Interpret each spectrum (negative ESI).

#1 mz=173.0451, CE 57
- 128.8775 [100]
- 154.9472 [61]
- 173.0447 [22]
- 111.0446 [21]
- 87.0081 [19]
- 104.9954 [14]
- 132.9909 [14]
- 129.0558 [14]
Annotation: Tentative composition C7H9O5-. This scan alone may not settle the call. Much of the strong signal is not assigned to this ion. The spectrum may be mixed. RT = 1.9 min

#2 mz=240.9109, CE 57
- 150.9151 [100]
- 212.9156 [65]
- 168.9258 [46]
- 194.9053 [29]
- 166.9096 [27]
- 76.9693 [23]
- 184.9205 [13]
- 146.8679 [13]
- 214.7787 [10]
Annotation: Reads as inorganic or metal-containing ion. RT = 1.9 min

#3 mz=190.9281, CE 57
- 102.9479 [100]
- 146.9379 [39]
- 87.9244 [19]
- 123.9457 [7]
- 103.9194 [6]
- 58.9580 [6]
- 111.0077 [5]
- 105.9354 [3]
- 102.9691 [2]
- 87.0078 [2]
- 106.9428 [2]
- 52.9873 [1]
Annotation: Reads as inorganic or metal-containing ion. RT = 1.9 min

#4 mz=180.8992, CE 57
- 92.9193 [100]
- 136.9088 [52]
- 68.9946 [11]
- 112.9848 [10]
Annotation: Reads as inorganic or metal-containing ion. RT = 1.9 min

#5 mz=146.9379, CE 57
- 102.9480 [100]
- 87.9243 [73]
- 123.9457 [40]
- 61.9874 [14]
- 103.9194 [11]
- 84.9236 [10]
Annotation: Reads as inorganic or metal-containing ion. RT = 1.9 min

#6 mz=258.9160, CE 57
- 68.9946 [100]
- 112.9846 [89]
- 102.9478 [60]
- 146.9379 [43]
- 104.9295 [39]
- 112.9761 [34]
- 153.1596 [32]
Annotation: Reads as inorganic or metal-containing ion. RT = 1.9 min

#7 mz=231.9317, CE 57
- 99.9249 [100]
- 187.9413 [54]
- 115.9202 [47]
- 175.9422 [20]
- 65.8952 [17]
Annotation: Reads as inorganic or metal-containing ion. RT = 1.9 min

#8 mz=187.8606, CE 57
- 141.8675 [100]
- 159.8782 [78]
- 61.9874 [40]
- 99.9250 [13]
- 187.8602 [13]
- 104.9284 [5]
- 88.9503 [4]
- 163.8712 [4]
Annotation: Reads as inorganic or metal-containing ion. RT = 2.0 min

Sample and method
Mass spectrometer: Thermo Q Exactive HF hybrid Orbitrap
Sample metadata: run type: blank
Study: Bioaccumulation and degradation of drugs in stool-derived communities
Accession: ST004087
